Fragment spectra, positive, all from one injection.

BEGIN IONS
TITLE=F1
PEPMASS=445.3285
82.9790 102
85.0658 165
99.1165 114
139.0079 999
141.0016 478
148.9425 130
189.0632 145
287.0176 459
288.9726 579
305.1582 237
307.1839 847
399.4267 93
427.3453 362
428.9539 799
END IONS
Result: Tentative composition C28H45O4+. A better scan would help confirm this. Much of the strong signal is not assigned to this ion. Elutes at 2647 s.

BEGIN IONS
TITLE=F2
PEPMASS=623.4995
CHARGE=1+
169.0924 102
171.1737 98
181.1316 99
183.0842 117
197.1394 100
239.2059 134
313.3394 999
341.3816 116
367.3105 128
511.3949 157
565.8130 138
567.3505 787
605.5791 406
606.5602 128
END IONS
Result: Ion formula C41H67O4+; adduct and structure open. A better scan would help confirm this. Much of the strong signal is not assigned to this ion. Elutes at 2654 s.

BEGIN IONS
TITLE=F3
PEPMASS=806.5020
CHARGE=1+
152.0063 572 C3H3N3NaO3+
184.0729 25
219.1738 517 C15H23O+
220.1772 22
241.1557 400 C15H22NaO+
370.1727 999 C18H25N3NaO4+
371.1759 53
588.3393 387
589.3417 41
806.5051 926 C48H69N3NaO6+ (precursor)
END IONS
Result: [M+Na]+ of C48H69N3O6; a weak lead is CC(C)Cc1cc(Cn2c(=O)n(Cc3cc(CC(C)C)c(O)c(C(C)(C)C)c3)c(=O)n(Cc3cc(CC(C)C)c(O)c(C(C)(C)C)c3)c2=O)cc(C(C)(C)C)c1O or something close to it. Elutes at 2755 s.
Ranked candidates for C48H69N3O6 [M+Na]+: Irganox 3114, CC(C)(C)c1cc(Cn2c(=O)n(Cc3cc(C(C)(C)C)c(O)c(C(C)(C)C)c3)c(=O)n(Cc3cc(C(C)(C)C)c(O)c(C(C)(C)C)c3)c2=O)cc(C(C)(C)C)c1O 30% | CC(C)Cc1cc(Cn2c(=O)n(Cc3cc(CC(C)C)c(O)c(C(C)(C)C)c3)c(=O)n(Cc3cc(CC(C)C)c(O)c(C(C)(C)C)c3)c2=O)cc(C(C)(C)C)c1O 3% | other 67%

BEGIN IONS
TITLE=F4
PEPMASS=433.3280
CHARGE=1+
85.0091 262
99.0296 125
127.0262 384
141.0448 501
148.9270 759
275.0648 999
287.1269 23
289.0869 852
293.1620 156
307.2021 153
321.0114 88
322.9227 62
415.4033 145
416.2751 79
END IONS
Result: Tentative composition C27H45O4+. A better scan would help confirm this. Much of the strong signal is not assigned to this ion. Elutes at 2731 s.

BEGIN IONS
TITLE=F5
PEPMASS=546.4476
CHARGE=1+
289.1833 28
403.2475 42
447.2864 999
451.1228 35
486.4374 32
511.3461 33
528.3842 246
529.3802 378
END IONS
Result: Tentative composition C34H60NO4+. A better scan would help confirm this. Much of the strong signal is not assigned to this ion. Elutes at 2764 s.

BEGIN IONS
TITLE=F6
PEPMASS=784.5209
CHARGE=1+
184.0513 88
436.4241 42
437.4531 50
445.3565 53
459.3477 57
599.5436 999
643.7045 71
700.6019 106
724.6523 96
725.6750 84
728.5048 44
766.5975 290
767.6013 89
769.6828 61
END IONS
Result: Tentative composition C48H70N3O6+. This ion alone may not settle the call. Elutes at 2765 s.

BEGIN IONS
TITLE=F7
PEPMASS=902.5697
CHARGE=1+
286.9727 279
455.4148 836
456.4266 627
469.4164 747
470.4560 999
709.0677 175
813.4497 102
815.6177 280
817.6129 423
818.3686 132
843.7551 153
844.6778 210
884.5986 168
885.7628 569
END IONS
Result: Tentative composition C47H85NO13P+. Elutes at 2787 s.

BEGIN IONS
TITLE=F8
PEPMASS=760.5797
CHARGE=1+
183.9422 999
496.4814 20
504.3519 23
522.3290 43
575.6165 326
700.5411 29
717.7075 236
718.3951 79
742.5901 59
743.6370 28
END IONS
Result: Ion formula C42H83NO8P+; adduct and structure open. Elutes at 2710 s.

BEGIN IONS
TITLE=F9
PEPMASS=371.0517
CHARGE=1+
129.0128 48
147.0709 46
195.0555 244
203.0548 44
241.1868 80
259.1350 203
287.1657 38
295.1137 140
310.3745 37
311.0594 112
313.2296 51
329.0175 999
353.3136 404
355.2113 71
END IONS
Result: Likely metal adduct ion. A better scan would help confirm this. Elutes at 2658 s.

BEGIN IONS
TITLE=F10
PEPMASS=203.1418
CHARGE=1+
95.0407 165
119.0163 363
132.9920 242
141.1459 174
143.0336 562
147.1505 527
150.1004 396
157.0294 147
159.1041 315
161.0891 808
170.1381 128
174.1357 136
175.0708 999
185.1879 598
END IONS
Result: Formula: undetermined. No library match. Elutes at 2771 s.

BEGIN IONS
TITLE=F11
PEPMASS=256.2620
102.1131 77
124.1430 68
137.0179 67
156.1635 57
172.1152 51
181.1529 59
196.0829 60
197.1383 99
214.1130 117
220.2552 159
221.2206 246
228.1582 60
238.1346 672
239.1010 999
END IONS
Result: Tentative composition C16H34NO+. Much of the strong signal is not assigned to this ion. Elutes at 2743 s.

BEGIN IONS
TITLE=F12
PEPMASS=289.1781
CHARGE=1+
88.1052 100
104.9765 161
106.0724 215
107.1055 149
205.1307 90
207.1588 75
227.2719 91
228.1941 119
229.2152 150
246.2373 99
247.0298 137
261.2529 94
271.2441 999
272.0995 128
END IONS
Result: Tentative composition C18H25O3+. A better scan would help confirm this. Much of the strong signal is not assigned to this ion. Elutes at 2795 s.

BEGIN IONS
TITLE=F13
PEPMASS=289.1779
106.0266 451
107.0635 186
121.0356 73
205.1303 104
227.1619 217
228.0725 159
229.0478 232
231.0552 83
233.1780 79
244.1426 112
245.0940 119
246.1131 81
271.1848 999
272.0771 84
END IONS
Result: Tentative composition C18H25O3+. A better scan would help confirm this. Much of the strong signal is not assigned to this ion. Elutes at 2737 s.

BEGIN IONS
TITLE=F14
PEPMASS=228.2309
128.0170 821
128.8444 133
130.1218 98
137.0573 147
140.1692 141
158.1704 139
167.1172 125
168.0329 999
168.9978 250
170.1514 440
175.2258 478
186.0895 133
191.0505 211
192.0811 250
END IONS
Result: Tentative composition C14H30NO+. A better scan would help confirm this. Much of the strong signal is not assigned to this ion. Elutes at 2665 s.

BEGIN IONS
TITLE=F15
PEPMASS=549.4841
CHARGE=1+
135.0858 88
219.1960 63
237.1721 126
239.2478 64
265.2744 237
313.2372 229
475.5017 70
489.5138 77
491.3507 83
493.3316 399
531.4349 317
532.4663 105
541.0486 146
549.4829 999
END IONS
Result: Ion formula C35H65O4+; adduct and structure open. A better scan would help confirm this. Much of the strong signal is not assigned to this ion. Elutes at 2676 s.

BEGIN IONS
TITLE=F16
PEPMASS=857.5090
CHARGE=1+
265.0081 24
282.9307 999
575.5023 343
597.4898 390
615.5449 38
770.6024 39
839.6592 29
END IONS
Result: Ion formula C43H79NaO13P+; adduct and structure open. A better scan would help confirm this. Much of the strong signal is not assigned to this ion. Elutes at 2651 s.

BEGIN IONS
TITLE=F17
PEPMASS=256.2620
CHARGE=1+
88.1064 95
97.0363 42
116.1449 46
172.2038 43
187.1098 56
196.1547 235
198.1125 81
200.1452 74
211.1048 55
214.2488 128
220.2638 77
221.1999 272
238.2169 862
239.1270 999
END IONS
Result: Tentative composition C16H34NO+. A better scan would help confirm this. Much of the strong signal is not assigned to this ion. Elutes at 2664 s.

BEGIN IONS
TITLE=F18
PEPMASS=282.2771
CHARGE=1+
95.0850 79 C7H11+
97.1007 132 C7H13+
109.1008 76 C8H13+
111.1164 92 C8H15+
114.0910 102 C6H12NO+
121.1009 70 C9H13+
128.1067 81 C7H14NO+
135.1165 114 C10H15+
142.1224 62 C8H16NO+
149.1322 105 C11H17+
163.1478 71
247.2415 352 C18H31+ (loss of H2O + NH3)
265.2521 305 C18H33O+ (loss of NH3)
282.2783 999 C18H36NO+ (precursor)
END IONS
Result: A weak lead: FA 18:1 amide, C18H35NO, [M+H]+. Elutes at 2784 s.

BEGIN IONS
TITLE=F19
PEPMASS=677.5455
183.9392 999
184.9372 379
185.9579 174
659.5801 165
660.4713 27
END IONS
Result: Likely inorganic or metal-containing ion. A better scan would help confirm this. Elutes at 2675 s.

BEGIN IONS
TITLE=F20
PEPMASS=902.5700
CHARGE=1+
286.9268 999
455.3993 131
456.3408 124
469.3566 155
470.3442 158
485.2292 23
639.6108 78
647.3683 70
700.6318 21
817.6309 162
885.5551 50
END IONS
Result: Ion formula C47H85NO13P+; adduct and structure open. This ion alone may not settle the call. Much of the strong signal is not assigned to this ion. Elutes at 2724 s.

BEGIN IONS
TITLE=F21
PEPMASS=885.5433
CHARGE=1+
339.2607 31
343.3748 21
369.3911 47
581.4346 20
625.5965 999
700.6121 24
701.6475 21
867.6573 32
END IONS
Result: Ion formula C47H82O13P+; adduct and structure open. A better scan would help confirm this. Elutes at 2734 s.

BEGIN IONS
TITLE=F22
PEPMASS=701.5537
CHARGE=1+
184.0146 999 C7H7NO3P+
184.9846 152
642.4919 52
643.5304 34
683.6368 25
684.6423 100
END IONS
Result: Likely the lipid SM 34:2;O2 (C39H77N2O6P, [M+H]+). A better scan would help confirm this. Elutes at 2760 s.

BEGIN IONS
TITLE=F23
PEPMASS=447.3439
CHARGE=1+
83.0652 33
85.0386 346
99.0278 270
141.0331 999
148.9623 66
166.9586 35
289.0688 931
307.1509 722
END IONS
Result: Ion formula C28H47O4+; adduct and structure open. A better scan would help confirm this. Much of the strong signal is not assigned to this ion. Elutes at 2738 s.

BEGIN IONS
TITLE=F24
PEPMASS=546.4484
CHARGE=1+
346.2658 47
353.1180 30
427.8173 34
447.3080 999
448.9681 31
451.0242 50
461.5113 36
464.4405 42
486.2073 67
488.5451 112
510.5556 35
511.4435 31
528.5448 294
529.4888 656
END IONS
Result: Tentative composition C34H60NO4+. A better scan would help confirm this. Much of the strong signal is not assigned to this ion. Elutes at 2700 s.

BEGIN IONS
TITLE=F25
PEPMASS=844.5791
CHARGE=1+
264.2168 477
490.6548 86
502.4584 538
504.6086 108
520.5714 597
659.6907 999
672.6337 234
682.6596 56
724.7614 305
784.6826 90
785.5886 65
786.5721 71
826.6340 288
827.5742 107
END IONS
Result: Tentative composition C49H83NO8P+. A better scan would help confirm this. Elutes at 2762 s.

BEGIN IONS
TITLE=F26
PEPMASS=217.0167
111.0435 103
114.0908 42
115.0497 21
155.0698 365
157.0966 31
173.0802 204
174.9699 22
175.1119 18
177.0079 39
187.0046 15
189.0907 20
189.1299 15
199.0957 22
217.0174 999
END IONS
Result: Formula: undetermined. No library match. Elutes at 2714 s.

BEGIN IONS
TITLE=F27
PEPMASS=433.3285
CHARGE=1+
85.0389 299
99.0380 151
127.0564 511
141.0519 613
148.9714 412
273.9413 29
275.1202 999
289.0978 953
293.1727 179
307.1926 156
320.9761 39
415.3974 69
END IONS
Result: Tentative composition C27H45O4+. A better scan would help confirm this. Much of the strong signal is not assigned to this ion. Elutes at 2661 s.

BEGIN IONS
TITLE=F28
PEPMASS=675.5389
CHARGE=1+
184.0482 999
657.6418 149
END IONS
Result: Tentative composition C37H76N2O6P+. Elutes at 2726 s.

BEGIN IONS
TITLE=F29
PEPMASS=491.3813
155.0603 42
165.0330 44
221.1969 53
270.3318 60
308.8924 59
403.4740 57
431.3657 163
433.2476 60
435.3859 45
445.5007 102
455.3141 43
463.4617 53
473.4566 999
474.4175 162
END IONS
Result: Tentative composition C29H51N2O4+. A better scan would help confirm this. Much of the strong signal is not assigned to this ion. Elutes at 2698 s.

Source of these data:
Organism or sample type: Homo sapiens
Acquired on: LTQ Orbitrap Velos
Preparation in this study: MPLEx chloroform/methanol extraction; lipid (organic) phase dried and analysed by LC-MS/MS in positive mode on an LTQ Orbitrap Velos.
Run details: material: Calu-3 2B4 cells; method: lipidomics, positive mode; treatment: mock infection; time: 24 hours
Project: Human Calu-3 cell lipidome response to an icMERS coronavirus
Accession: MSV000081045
